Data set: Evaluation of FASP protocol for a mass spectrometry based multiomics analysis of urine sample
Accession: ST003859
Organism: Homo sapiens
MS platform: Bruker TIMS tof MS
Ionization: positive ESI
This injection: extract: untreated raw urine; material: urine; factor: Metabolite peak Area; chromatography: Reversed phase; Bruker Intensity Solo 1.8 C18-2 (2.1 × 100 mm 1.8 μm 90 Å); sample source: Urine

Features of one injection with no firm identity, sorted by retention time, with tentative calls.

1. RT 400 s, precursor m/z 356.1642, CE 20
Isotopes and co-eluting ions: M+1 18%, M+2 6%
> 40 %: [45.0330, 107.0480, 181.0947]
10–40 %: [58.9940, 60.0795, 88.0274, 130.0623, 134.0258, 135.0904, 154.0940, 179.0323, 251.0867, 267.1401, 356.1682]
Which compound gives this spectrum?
By mass alone: 60.0795 C3H10N+, 45.0330 C2H5O+.

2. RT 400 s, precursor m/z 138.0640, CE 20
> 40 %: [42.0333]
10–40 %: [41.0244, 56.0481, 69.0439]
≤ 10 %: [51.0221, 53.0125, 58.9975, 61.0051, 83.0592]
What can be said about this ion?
C6H8N3O+; most likely C6H7N3O as [M+H]+. No structure assigned. A better scan would help confirm this.
Fragment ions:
  83.0592 C4H7N2+ (C2HNO lost)
  69.0439 C3H5N2+ (C3H3NO lost)
  56.0481 C3H6N+ (C3H2N2O lost)
  53.0125 C2HN2+ (C4H7NO lost)
  51.0221 C4H3+ (C2H5N3O lost)
  42.0333 C2H4N+ (C4H4N2O lost)

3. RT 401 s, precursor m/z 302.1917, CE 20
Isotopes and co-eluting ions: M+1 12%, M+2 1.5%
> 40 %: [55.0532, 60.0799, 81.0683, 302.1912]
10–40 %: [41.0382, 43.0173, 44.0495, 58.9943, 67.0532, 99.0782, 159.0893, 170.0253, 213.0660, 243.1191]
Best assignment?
C15H28NO5+; most likely C15H27NO5 as [M+H]+. No structure assigned.
Fragment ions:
  302.1912 C15H28NO5+ precursor
  243.1191 C12H19O5+ (C3H9N lost)
  99.0782 C6H11O+
  81.0683 C6H9+
  67.0532 C5H7+
  60.0799 C3H10N+
  55.0532 C4H7+
  44.0495 C2H6N+
  43.0173 C2H3O+
  41.0382 C3H5+

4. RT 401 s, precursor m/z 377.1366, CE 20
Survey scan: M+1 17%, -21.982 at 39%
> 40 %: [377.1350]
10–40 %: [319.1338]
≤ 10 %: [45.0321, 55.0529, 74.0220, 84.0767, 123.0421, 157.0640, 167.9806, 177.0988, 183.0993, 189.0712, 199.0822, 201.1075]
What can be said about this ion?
Precursor loses C6H8O6 to 201.1075. By mass alone: 74.0220 C2H4NO2+, 55.0529 C4H7+, 45.0321 C2H5O+.

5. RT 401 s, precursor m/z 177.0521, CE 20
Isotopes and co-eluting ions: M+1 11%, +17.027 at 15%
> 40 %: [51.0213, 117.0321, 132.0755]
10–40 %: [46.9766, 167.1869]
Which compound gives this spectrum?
Tentative composition C10H9O3+. A better scan would help confirm this.
Fragment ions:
  117.0321 C8H5O+ (C2H4O2 lost)
  51.0213 C4H3+

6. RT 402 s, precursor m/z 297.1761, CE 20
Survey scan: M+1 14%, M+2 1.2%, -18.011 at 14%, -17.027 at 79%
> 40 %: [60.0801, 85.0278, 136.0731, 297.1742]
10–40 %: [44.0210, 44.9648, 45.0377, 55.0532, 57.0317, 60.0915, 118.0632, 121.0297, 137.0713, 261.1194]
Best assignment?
By mass alone: 60.0801 C3H10N+, 57.0317 C3H5O+, 55.0532 C4H7+. Ranked ion formulas (unconfirmed): C15H25N2O4+ (60% of fragment height).

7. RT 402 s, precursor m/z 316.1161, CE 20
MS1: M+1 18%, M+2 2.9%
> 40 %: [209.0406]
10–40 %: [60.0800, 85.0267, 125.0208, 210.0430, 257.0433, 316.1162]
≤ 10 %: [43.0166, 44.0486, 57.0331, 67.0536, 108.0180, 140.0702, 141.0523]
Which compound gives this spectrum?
Tentative composition C14H22NO5S+.

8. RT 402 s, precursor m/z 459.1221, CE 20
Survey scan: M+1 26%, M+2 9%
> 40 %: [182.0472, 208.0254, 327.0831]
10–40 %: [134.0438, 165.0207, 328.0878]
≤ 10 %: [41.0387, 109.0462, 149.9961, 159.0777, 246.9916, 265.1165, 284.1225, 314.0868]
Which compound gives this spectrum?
[M+H]+ of C16H22N6O8S, probably CSc1nc(NC(=O)NC(C(=O)O)C(C)O)c2ncn(C3OC(CO)C(O)C3O)c2n1. Likely class: Purine nucleosides.
Possible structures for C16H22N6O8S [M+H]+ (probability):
  CSc1nc(NC(=O)NC(C(=O)O)C(C)O)c2ncn(C3OC(CO)C(O)C3O)c2n1, p=71%
  something else, p=29%
Fragment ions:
  284.1225 C12H18N3O5+

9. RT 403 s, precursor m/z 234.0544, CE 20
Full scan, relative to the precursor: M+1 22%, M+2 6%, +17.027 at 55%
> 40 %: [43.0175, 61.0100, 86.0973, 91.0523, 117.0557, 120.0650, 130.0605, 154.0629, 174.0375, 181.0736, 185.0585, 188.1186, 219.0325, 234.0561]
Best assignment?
By mass alone: 86.0973 C5H12N+, 43.0175 C2H3O+. Often a marker: 86.0973 (leucine or isoleucine immonium); isomers are possible.

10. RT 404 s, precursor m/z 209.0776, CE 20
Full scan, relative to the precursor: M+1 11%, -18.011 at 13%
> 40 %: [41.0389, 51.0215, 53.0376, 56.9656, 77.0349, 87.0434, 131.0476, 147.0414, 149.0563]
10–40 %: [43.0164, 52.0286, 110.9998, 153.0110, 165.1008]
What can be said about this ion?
Precursor loses C2H4O2 to 149.0563, C5H8O4 to 77.0349. By mass alone: 87.0434 C4H7O2+, 43.0164 C2H3O+, 41.0389 C3H5+.

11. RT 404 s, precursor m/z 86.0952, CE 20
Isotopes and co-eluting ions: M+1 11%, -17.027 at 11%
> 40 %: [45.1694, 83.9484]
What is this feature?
The ion is C5H12N+. A better scan would help confirm this. Much of the strong signal is not assigned to this ion.

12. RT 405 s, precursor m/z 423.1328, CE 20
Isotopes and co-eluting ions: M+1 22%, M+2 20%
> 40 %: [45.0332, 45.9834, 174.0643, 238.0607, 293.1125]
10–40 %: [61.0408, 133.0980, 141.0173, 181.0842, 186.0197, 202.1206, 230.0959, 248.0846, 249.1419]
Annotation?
By mass alone: 45.0332 C2H5O+.

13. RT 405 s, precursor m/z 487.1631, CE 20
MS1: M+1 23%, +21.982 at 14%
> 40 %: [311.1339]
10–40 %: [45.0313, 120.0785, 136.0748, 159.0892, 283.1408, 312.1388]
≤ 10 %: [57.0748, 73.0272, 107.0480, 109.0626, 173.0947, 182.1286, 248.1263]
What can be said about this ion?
Precursor loses C6H8O6 to 311.1339. By mass alone: 73.0272 C3H5O2+. Ranked ion formulas (unconfirmed): C19H27N4O11+ (92% of fragment height).

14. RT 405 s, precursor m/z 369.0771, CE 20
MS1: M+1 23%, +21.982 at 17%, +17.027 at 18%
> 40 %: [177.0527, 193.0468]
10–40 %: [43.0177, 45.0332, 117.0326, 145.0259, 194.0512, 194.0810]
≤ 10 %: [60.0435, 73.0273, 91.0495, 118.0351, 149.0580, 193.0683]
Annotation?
Precursor loses C6H8O6 to 193.0468. By mass alone: 73.0273 C3H5O2+, 60.0435 C2H6NO+, 45.0332 C2H5O+, 43.0177 C2H3O+.

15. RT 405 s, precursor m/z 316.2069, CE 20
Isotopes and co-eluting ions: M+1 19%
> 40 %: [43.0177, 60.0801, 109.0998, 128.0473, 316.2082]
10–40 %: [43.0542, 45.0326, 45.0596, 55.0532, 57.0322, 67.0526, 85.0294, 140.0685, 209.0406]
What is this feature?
Tentative composition C16H30NO5+. A better scan would help confirm this.
Fragment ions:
  316.2082 C16H30NO5+ precursor
  140.0685 C7H10NO2+
  128.0473 C9H6N+
  109.0998 C8H13+
  85.0294 C4H5O2+
  67.0526 C5H7+
  60.0801 C3H10N+
  57.0322 C3H5O+
  55.0532 C4H7+
  45.0326 C2H5O+
  43.0542 C3H7+
  43.0177 C2H3O+

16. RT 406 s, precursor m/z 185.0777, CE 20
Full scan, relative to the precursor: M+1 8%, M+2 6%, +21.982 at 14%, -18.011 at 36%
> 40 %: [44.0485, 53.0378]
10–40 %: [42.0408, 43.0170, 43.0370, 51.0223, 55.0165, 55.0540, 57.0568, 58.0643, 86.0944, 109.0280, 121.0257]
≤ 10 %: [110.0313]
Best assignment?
Precursor loses C5H8O4 to 53.0378. By mass alone: 55.0540 C4H7+, 55.0165 C3H3O+, 44.0485 C2H6N+, 43.0170 C2H3O+.

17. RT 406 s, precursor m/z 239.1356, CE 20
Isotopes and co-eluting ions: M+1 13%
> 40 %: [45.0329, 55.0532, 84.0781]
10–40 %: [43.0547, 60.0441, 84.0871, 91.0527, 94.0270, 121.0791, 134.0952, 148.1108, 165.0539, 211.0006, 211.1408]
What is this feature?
Precursor loses CO to 211.1408. By mass alone: 60.0441 C2H6NO+, 55.0532 C4H7+, 45.0329 C2H5O+, 43.0547 C3H7+.

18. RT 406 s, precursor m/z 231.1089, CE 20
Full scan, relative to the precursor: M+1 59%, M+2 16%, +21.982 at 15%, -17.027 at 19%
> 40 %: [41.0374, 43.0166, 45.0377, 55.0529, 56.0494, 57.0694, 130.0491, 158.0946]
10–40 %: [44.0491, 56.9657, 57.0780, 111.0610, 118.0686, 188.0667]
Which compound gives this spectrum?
By mass alone: 57.0694 C4H9+, 56.0494 C3H6N+, 55.0529 C4H7+, 44.0491 C2H6N+, 43.0166 C2H3O+, 41.0374 C3H5+.

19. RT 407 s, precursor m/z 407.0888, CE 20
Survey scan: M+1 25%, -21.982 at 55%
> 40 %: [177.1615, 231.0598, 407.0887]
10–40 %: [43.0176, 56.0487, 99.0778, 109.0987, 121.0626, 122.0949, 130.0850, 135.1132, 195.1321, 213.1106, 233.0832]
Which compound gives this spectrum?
Tentative composition C17H20NaO10+. This ion alone may not settle the call.

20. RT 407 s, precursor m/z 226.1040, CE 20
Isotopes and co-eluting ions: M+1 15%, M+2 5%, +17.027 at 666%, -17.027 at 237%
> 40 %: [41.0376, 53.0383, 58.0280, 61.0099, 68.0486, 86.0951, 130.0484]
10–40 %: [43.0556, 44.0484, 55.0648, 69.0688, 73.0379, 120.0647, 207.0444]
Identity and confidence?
C11H16NO4+; most likely C11H15NO4 as [M+H]+. No structure assigned. A better scan would help confirm this.
Possible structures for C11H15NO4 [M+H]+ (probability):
  CC(C)(C)C1OC(=O)C2(C=O)CCC(=O)N12, p=23%
  CC=CC=CC(=O)N1CC(O)CC1C(=O)O, p=6%
  something else, p=71%
Fragment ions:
  130.0484 C5H8NO3+ (C6H8O lost)
  120.0647 C4H10NO3+
  86.0951 C5H12N+
  69.0688 C5H9+
  68.0486 C4H6N+
  58.0280 C2H4NO+
  53.0383 C4H5+
  44.0484 C2H6N+
  43.0556 C3H7+
  41.0376 C3H5+

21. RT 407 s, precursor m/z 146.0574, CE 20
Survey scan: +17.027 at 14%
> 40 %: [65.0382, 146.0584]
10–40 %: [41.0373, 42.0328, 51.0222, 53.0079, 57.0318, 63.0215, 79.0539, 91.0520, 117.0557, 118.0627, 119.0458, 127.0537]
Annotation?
Tentative composition C9H8NO+. A better scan would help confirm this.
Fragment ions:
  146.0584 C9H8NO+ precursor
  118.0627 C8H8N+ (CO lost)
  91.0520 C7H7+ (C2HNO lost)
  79.0539 C6H7+ (C3HNO lost)
  65.0382 C5H5+ (C4H3NO lost)
  63.0215 C5H3+ (C4H5NO lost)
  57.0318 C3H5O+ (C6H3N lost)
  51.0222 C4H3+ (C5H5NO lost)
  42.0328 C2H4N+
  41.0373 C3H5+

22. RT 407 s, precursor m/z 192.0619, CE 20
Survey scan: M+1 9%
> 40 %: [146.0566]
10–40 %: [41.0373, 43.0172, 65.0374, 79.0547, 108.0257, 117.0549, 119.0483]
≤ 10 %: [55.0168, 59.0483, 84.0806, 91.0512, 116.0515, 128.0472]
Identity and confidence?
Tentative composition C10H10NO3+. A better scan would help confirm this.

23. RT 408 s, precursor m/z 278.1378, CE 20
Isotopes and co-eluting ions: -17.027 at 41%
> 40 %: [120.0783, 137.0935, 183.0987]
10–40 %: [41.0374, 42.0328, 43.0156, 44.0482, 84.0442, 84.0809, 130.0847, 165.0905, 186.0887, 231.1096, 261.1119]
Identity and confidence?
Precursor loses NH3 to 261.1119. By mass alone: 84.0809 C5H10N+, 44.0482 C2H6N+, 42.0328 C2H4N+, 41.0374 C3H5+. Often a marker: 84.0809 (lysine or pipecolate immonium); isomers are possible.

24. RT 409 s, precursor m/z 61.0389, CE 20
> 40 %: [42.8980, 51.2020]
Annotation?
The ion is CH5N2O+. A better scan would help confirm this.

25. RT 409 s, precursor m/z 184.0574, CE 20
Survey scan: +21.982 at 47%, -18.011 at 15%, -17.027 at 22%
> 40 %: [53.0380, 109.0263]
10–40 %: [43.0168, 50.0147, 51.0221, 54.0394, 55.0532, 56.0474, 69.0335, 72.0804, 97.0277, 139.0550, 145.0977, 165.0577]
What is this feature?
Tentative composition C8H10NO4+. A better scan would help confirm this.
Possible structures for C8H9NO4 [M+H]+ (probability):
  2-[(5-methylfuran-2-carbonyl)amino]acetic acid, Cc1ccc(C(=O)NCC(=O)O)o1, p=12%
  2-[(2-methylfuran-3-carbonyl)amino]acetic acid, Cc1occc1C(=O)NCC(=O)O, p=6%
  something else, p=82%
Fragment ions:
  109.0263 C6H5O2+ (C2H5NO2 lost)
  97.0277 C5H5O2+ (C3H5NO2 lost)
  69.0335 C4H5O+
  56.0474 C3H6N+
  55.0532 C4H7+
  53.0380 C4H5+
  51.0221 C4H3+
  43.0168 C2H3O+

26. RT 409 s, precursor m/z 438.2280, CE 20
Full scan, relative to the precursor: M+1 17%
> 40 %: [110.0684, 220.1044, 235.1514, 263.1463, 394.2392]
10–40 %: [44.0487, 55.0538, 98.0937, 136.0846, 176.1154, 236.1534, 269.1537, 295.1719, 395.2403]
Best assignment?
Precursor loses CO2 to 394.2392, C8H13NO5 to 235.1514. By mass alone: 55.0538 C4H7+, 44.0487 C2H6N+.

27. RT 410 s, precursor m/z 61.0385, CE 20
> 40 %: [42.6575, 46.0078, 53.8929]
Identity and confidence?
The ion is CH5N2O+. A better scan would help confirm this. Much of the strong signal is not assigned to this ion.

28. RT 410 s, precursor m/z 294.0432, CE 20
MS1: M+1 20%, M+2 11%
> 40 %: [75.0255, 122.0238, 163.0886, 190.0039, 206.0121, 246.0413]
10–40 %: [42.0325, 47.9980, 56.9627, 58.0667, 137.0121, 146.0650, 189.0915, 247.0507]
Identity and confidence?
Precursor loses CH4S to 246.0413. By mass alone: 58.0667 C3H8N+, 42.0325 C2H4N+.

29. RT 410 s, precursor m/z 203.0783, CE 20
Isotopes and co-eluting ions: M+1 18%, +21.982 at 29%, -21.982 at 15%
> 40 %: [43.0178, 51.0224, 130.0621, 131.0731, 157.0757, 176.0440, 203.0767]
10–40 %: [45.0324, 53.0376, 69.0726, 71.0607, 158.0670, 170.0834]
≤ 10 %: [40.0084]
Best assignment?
Tentative composition C11H11N2O2+. This ion alone may not settle the call.
Fragment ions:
  157.0757 C10H9N2+ (CH2O2 lost)
  71.0607 C3H7N2+
  53.0376 C4H5+
  51.0224 C4H3+
  45.0324 C2H5O+
  43.0178 C2H3O+
